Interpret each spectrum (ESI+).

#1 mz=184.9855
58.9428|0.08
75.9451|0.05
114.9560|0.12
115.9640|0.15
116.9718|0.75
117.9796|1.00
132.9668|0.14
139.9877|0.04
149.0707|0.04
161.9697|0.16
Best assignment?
Reads as inorganic or metal-containing ion. tR 2.8 min.

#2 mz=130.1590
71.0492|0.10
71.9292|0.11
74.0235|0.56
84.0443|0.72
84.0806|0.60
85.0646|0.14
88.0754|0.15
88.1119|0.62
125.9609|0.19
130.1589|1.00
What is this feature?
Ion formula probably C8H20N+. tR 2.8 min.

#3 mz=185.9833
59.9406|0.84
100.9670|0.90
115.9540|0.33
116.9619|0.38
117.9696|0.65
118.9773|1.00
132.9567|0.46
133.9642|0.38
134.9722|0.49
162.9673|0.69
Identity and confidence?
Reads as inorganic or metal-containing ion. tR 2.9 min.

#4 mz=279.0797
86.0057|0.44 (C3H4NS+ loss of C10H11NO3)
132.0112|0.66 (C4H6NO2S+ from *C1NC(C(=O)O)CS1)
134.0600|0.17 (C8H8NO+ from *c1c[nH]c2ccc(O)cc12)
146.0264|0.09 (C5H8NO2S+ from *CC1NC(C(=O)O)CS1)
146.0600|0.12 (C9H8NO+ from *Cc1c[nH]c2ccc(O)cc12)
148.0755|1.00 (C9H10NO+ from *Cc1c[nH]c2ccc(O)cc12)
149.0231|0.43 (C8H5O3+ loss of C5H10N2S)
174.0786|0.10
190.0320|0.28 (C10H8NOS+ loss of C3H7NO2)
192.0476|0.12 (C10H10NOS+ loss of C3H5NO2)
Which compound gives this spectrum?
Likely O=C(O)C1CSC(Cc2c[nH]c3ccc(O)cc23)N1 (C13H14N2O3S, [M+H]+). Class: Carboxylic acids and derivatives. tR 2.9 min.
Possible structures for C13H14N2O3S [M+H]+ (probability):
- 71% O=C(O)C1CSC(Cc2c[nH]c3ccc(O)cc23)N1
- 29% none of these

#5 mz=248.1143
92.9631|0.04
97.0485|0.05
202.0725|0.11 (C9H8N5O+ loss of C2H6O)
215.0791|0.20 (C10H9N5O+•)
216.0881|0.05 (C10H10N5O+ loss of CH4O)
217.0950|0.11 (C10H11N5O+•)
218.1023|0.05
230.1035|0.33 (C11H12N5O+ loss of H2O)
236.0045|0.05
248.1138|1.00 (precursor)
What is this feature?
Likely formula C11H13N5O2 ([M+H]+, ion C11H14N5O2+). tR 3.0 min.
Possible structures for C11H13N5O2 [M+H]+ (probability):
- 17% CC(CO)c1cn2c3nc[nH]c3c(=O)n(C)c2n1 (in silico)
- 83% none of these

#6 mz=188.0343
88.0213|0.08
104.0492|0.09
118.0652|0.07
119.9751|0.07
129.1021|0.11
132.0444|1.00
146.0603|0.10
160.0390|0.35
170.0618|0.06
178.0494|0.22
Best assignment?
Probably not a sample metabolite as such: calcium adduct ion, CaC4H10N3O3+. tR 3.1 min.

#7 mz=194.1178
58.0653|0.26 (C3H8N+ loss of C8H8O2)
107.0490|0.18 (C7H7O+ loss of C4H9NO)
125.9433|0.06
132.0442|0.27 (C8H6NO+ loss of C3H10O)
135.0439|1.00 (C8H7O2+ loss of C3H9N)
149.0598|0.07 (C9H9O2+ loss of C2H7N)
158.0601|0.06
160.0394|0.10
176.0710|0.10
194.1176|0.95 (precursor)
Annotation?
[M]+ of C11H16NO2; best candidate, uncertain: (4-carboxyphenyl)methyl-trimethylazanium, C[N+](C)(C)Cc1ccc(C(=O)O)cc1. tR 3.1 min.
Possible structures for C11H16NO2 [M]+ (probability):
- 54% (4-carboxyphenyl)methyl-trimethylazanium, C[N+](C)(C)Cc1ccc(C(=O)O)cc1
- 6% (3-carboxyphenyl)methyl-trimethylazanium, C[N+](C)(C)Cc1cccc(C(=O)O)c1
- 40% none of these

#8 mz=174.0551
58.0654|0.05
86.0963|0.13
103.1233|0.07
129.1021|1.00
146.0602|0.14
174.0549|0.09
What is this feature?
The ion is C10H8NO2+. This scan alone may not settle the call. Much of the strong signal is not assigned to this ion. tR 3.1 min.

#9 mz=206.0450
132.0443|1.00 (C8H6NO+ loss of C2H2O3)
160.0391|0.49 (C9H6NO2+ loss of CH2O2)
162.0543|0.04
178.0497|0.39 (C9H8NO3+ loss of CO)
188.0341|0.32 (C10H6NO3+ loss of H2O)
What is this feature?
[M+H]+ of C10H7NO4; best candidate, uncertain: xanthurenic acid, O=C(O)c1cc(O)c2cccc(O)c2n1. tR 3.1 min.
Possible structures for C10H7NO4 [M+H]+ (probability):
- 64% xanthurenic acid, O=C(O)c1cc(O)c2cccc(O)c2n1
- 36% none of these

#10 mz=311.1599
60.0444|0.07 (C2H6NO+)
84.0807|0.39 (C5H10N+)
86.0965|0.08 (C5H12N+)
125.0470|0.07 (C6H7NO2+•)
126.0917|0.05 (C7H12NO+ loss of C8H11NO4)
130.0862|0.11 (C6H12NO2+ loss of C9H11NO3)
140.0610|0.05 (C11H8+•)
140.0705|0.30 (C7H10NO2+ loss of C8H13NO3)
154.0867|0.05 (C8H12NO2+ loss of C7H11NO3)
311.1598|1.00 (precursor)
Best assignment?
Likely formula C15H22N2O5 ([M+H]+, ion C15H23N2O5+). Class: Carboxylic acids and derivatives. tR 3.1 min.

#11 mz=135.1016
55.9346|0.16
59.0493|1.00 (C3H7O+ loss of C3H8O2)
63.0653|0.03
73.0647|0.14 (C4H9O+ loss of C2H6O2)
90.9476|0.03
What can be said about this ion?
Likely Diglyme, COCCOCCOC (C6H14O3, [M+H]+). Class: Organooxygen compounds. tR 3.3 min.
Possible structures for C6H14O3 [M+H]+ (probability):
- 73% Diglyme, COCCOCCOC
- 27% none of these

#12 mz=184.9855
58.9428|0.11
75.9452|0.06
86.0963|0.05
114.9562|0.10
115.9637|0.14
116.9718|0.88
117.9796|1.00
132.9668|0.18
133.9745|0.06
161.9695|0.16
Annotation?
Reads as inorganic or metal-containing ion. tR 3.3 min.

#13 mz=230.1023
70.0651|0.51 (C4H8N+ pyrrolinium (proline/pyrrolidine immonium))
86.0961|0.04 (C5H12N+ loss of C5H4O5)
87.0440|0.32 (C4H7O2+ from *CCCC(=O)O)
114.0551|0.11 (C5H8NO2+ from *N1CCCC1C(=O)O)
115.0388|0.11 (C5H7O3+ from *C(=O)CCCC(=O)O)
116.0704|0.17 (C5H10NO2+ from *N1CCCC1C(=O)O)
138.0909|0.03
184.0965|0.90 (C9H14NO3+ loss of CH2O2)
212.0913|1.00 (C10H14NO4+ loss of H2O)
230.1022|0.09 (precursor)
What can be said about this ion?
Likely 1-(4-carboxybutanoyl)pyrrolidine-2-carboxylic acid, O=C(O)CCCC(=O)N1CCCC1C(=O)O (C10H15NO5, [M+H]+). Class: Carboxylic acids and derivatives. tR 3.3 min.
Possible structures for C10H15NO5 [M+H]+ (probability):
- 71% 1-(4-carboxybutanoyl)pyrrolidine-2-carboxylic acid, O=C(O)CCCC(=O)N1CCCC1C(=O)O
- 3% 1-[(3R)-3-carboxybutanoyl]pyrrolidine-2-carboxylic acid, CC(CC(=O)N1CCCC1C(=O)O)C(=O)O
- 26% none of these

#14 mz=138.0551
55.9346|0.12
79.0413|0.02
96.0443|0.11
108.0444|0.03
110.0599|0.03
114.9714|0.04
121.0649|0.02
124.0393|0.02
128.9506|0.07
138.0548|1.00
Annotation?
The ion is C7H8NO2+. tR 3.4 min.

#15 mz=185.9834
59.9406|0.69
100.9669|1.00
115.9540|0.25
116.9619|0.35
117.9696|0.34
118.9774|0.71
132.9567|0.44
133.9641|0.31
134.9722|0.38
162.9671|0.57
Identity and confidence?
Reads as inorganic or metal-containing ion. tR 3.4 min.

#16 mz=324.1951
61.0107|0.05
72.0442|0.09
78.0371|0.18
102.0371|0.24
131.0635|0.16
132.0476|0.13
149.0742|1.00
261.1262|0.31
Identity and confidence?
Formula candidates: C13H30N3O4S+ 0.48. Fragments with one fitting formula: 72.0442 C3H6NO+. tR 3.5 min.

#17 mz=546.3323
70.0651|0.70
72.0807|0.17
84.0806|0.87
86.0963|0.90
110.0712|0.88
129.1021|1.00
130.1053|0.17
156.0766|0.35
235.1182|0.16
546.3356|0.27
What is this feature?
Likely formula C24H44N6O8 ([M+H]+, ion C24H45N6O8+). Class: Carboxylic acids and derivatives. The selected precursor is its M+1 isotope peak. tR 3.5 min.

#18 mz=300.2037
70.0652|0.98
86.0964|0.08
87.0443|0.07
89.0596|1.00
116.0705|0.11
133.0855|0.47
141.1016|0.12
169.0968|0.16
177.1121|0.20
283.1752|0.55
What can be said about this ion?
Formula candidates: C13H26N5O3+ 0.64. The first would be C13H25N5O3 as [M+H]+. If C13H26N5O3+: peaks explained: 283.1752 C13H23N4O3+, 169.0968 C8H13N2O2+, 141.1016 C7H13N2O+, 116.0705 C5H10NO2+, 87.0443 C4H7O2+, 86.0964 C5H12N+, 70.0652 C4H8N+. tR 3.5 min.

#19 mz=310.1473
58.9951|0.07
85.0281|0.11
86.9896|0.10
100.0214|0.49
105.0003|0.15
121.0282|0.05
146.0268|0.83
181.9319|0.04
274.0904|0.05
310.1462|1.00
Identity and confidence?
Formula candidates: C16H24NO3S+ 0.44. Fragments with one fitting formula: 85.0281 C4H5O2+. tR 3.5 min.

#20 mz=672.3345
70.0651|1.00 (C4H8N+)
84.0807|0.15 (C5H10N+)
86.0962|0.08 (C5H12N+)
129.1022|0.28 (C6H13N2O+)
141.1022|0.20 (C7H13N2O+)
155.0812|0.22 (C7H11N2O2+)
226.1182|0.10 (C10H16N3O3+)
226.1538|0.10
394.2060|0.09 (C17H32NO9+)
557.2701|0.20 (C27H37N6O7+ loss of C5H9NO2)
Best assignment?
Ion formula probably C32H46N7O9+. Another ion of the same compound would help confirm this. tR 3.5 min.

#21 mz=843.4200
70.0651|1.00 (C4H8N+)
84.0442|0.30 (C4H6NO+)
102.0548|0.71 (C4H8NO2+)
141.1020|0.41 (C7H13N2O+)
169.0969|0.47 (C8H13N2O2+)
187.1074|0.33 (C8H15N2O3+)
240.1340|0.25 (C11H18N3O3+)
241.0809|0.41 (C10H13N2O5+)
330.1283|0.38
401.1661|0.58
Best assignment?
Ion formula probably C35H59N10O14+. Another ion of the same compound would help confirm this. tR 3.6 min.

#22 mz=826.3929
70.0651|1.00 (C4H8N+)
102.0548|0.62 (C4H8NO2+)
112.0396|0.22 (C5H6NO2+)
141.1026|0.22 (C7H13N2O+)
169.0968|0.39 (C8H13N2O2+)
187.1074|0.27 (C8H15N2O3+)
240.1341|0.31 (C11H18N3O3+)
241.0812|0.33 (C10H13N2O5+)
330.1290|0.34 (C13H20N3O7+)
401.1666|0.55
Best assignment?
Likely formula C35H55N9O14 ([M+H]+, ion C35H56N9O14+). tR 3.6 min.
Possible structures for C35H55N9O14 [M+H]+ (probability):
- 21% CC(=O)NC(CO)C(=O)NC(CCC(=O)O)C(=O)NC(C)C(=O)NC(C)C(=O)N1CCCC1C(=O)NC(C)C(=O)NC(C)C(=O)N1CCCC1C(=O)NC(C)C(=O)O (in silico)
- 79% none of these

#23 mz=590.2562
60.0446|0.17 (C2H6NO+)
70.0652|0.15 (C4H8N+)
83.0601|0.05 (C4H7N2+)
84.0805|0.05 (C5H10N+)
110.0712|1.00 (C5H8N3+)
181.0591|0.05
199.0723|0.05 (C9H7N6+)
303.1457|0.11 (C15H19N4O3+)
425.1775|0.08 (C17H25N6O7+ loss of C9H11NO2)
590.2556|0.22 (precursor)
Best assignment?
Likely formula C26H35N7O9 ([M+H]+, ion C26H36N7O9+). Class: Polypeptides. tR 3.6 min.
Possible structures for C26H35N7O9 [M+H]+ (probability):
- 4% CC(NC(=O)C(NC(=O)C(N)CC(=O)O)C(C)O)C(=O)NC(Cc1cnc[nH]1)C(=O)NC(Cc1ccccc1)C(=O)O (in silico)
- 3% CC(NC(=O)C(CCC(=O)O)NC(=O)C(N)CO)C(=O)NC(Cc1cnc[nH]1)C(=O)NC(Cc1ccccc1)C(=O)O (in silico)
- 3% CC(NC(=O)C(CO)NC(=O)C(N)CCC(=O)O)C(=O)NC(Cc1cnc[nH]1)C(=O)NC(Cc1ccccc1)C(=O)O (in silico)
- 90% none of these

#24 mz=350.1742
56.0495|0.07 (C3H6N+)
60.0446|0.15 (C2H6NO+)
69.0698|0.10 (C5H9+)
86.0963|1.00 (C5H12N+)
104.0528|0.09 (C4H10NS+)
143.0815|0.06 (C6H11N2O2+)
150.0582|0.27 (C5H12NO2S+)
173.1279|0.16 (C8H17N2O2+ loss of C6H11NO3S)
201.1232|0.22 (C9H17N2O3+ loss of C5H11NO2S)
237.0893|0.25 (C8H17N2O4S+ loss of C6H11NO)
Which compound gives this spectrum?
Tentatively Ile-Ser-Met, CCC(C)C(N)C(=O)NC(CO)C(=O)NC(CCSC)C(=O)O or a related isomer (C14H27N3O5S, [M+H]+). Class: Polypeptides. tR 3.6 min.
Possible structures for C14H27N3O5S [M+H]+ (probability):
- 54% Ile-Ser-Met, CCC(C)C(N)C(=O)NC(CO)C(=O)NC(CCSC)C(=O)O
- 46% none of these

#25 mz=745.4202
70.0651|0.45 (C4H8N+)
72.0806|0.13 (C4H10N+)
84.0806|0.08 (C5H10N+)
86.0963|1.00 (C5H12N+)
112.0868|0.12 (C5H10N3+)
115.0866|0.11 (C5H11N2O+)
130.0499|0.07 (C5H8NO3+)
225.1229|0.07 (C11H17N2O3+)
253.1648|0.16
745.4189|0.76 (precursor)
Best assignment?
Ion formula probably C31H57N10O11+. tR 3.7 min.

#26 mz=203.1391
72.9600|0.04
86.0963|1.00 (C5H12N+ loss of C4H7NO3)
143.1178|0.40 (C7H15N2O+ loss of C2H4O2)
146.1173|0.45 (C7H16NO2+ loss of C2H3NO)
177.1453|0.04
Best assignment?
Tentatively methyl (2S)-2-[(2-aminoacetyl)amino]-4-methylpentanoate, COC(=O)C(CC(C)C)NC(=O)CN or a related isomer (C9H18N2O3, [M+H]+). Class: Carboxylic acids and derivatives. tR 3.7 min.
Possible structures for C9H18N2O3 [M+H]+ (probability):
- 66% methyl (2S)-2-[(2-aminoacetyl)amino]-4-methylpentanoate, COC(=O)C(CC(C)C)NC(=O)CN
- 3% methyl (2S,3S)-2-[(2-aminoacetyl)amino]-3-methylpentanoate, CCC(C)C(NC(=O)CN)C(=O)OC
- 31% none of these

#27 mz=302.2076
72.0807|0.42 (C4H10N+)
86.0963|1.00 (C5H12N+)
118.0861|0.05 (C5H12NO2+ loss of C9H16N2O2)
132.1016|0.03
143.1176|0.20 (C7H15N2O+ loss of C7H13NO3)
157.1334|0.57 (C8H17N2O+ loss of C6H11NO3)
171.1127|0.13 (C8H15N2O2+ loss of C6H13NO2)
185.1283|0.32 (C9H17N2O2+ loss of C5H11NO2)
231.1698|0.06 (C11H23N2O3+ loss of C3H5NO)
What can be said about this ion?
Tentatively Ala-Ile-Val, CCC(C)C(NC(=O)C(C)N)C(=O)NC(C(=O)O)C(C)C or a related isomer (C14H27N3O4, [M+H]+). tR 3.7 min.
Possible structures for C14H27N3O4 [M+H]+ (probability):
- 57% Ala-Ile-Val, CCC(C)C(NC(=O)C(C)N)C(=O)NC(C(=O)O)C(C)C
- 6% Ala-Leu-Val, CC(C)CC(NC(=O)C(C)N)C(=O)NC(C(=O)O)C(C)C
- 37% none of these

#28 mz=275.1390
70.0651|1.00 (C4H8N+)
86.0963|0.08 (C5H12N+ loss of C10H7NO3)
97.1008|0.04 (C7H13+ loss of C8H6N2O3)
116.0710|0.14 (C5H10NO2+ loss of C10H9NO)
118.0183|0.05
118.0926|0.05
119.8919|0.04
158.9008|0.05
223.9112|0.04
275.1394|0.17 (precursor)
Best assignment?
Ion formula probably C15H19N2O3+. tR 3.8 min.
Possible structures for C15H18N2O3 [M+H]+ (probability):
- 9% O=C(O)C1Cc2ccccc2CN1C(=O)C1CCCN1
- 4% O=C(NC1(C(=O)O)Cc2ccccc2C1)C1CCCN1 (in silico)
- 87% none of these

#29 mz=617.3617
60.0445|0.05 (C2H6NO+)
69.0698|0.05 (C5H9+)
70.0651|0.38 (C4H8N+)
72.0807|0.11 (C4H10N+)
86.0963|1.00 (C5H12N+)
112.0868|0.13 (C5H10N3+)
115.0864|0.11 (C5H11N2O+)
211.1557|0.06 (C10H19N4O+)
253.1653|0.11
617.3608|0.70 (precursor)
What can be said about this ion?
Likely formula C26H48N8O9 ([M+H]+, ion C26H49N8O9+). Class: Carboxylic acids and derivatives. tR 3.8 min.

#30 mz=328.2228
70.0651|1.00 (C4H8N+)
72.0807|0.21 (C4H10N+)
86.0965|0.13 (C5H12N+)
116.0708|0.11 (C5H10NO2+)
169.1333|0.05 (C9H17N2O+ loss of C7H13NO3)
183.1498|0.09 (C10H19N2O+ loss of C6H11NO3)
197.1289|0.06 (C10H17N2O2+ loss of C6H13NO2)
211.1449|0.12
215.1386|0.31 (C10H19N2O3+ loss of C6H11NO)
328.2211|0.16 (precursor)
Annotation?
Tentatively CCC(C)C(NC(=O)C1CCCN1C(=O)C(N)C(C)C)C(=O)O or a related isomer (C16H29N3O4, [M+H]+). tR 3.8 min.
Possible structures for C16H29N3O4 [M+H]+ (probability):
- 28% Ile-Pro-Val, CCC(C)C(N)C(=O)N1CCCC1C(=O)NC(C(=O)O)C(C)C
- 10% Leu-Pro-Val, CC(C)CC(N)C(=O)N1CCCC1C(=O)NC(C(=O)O)C(C)C
- 3% CCC(C)C(NC(=O)C1CCCN1C(=O)C(N)C(C)C)C(=O)O
- 59% none of these

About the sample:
Sample origin: Mus musculus
Acquired on: Q Exactive
Study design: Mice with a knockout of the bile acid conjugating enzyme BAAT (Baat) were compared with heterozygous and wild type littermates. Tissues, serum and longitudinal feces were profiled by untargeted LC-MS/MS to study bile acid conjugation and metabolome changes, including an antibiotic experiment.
Material: cecum
Extract: 70% methanol
Genotype: Baat knockout
Title: BAAT knockout mouse metabolome
Accession: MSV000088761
